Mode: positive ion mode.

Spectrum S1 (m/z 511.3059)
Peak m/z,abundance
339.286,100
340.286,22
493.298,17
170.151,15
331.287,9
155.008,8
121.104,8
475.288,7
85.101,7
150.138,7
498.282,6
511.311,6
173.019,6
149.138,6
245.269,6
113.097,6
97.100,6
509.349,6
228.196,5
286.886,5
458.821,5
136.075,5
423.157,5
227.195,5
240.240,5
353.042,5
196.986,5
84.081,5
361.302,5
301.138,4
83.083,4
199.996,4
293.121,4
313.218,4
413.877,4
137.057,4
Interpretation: Tentative composition C32H39N4O2+. RT 491 s.

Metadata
Species: Mus musculus
MS platform: maXis
Project: CalTech murine model autism study
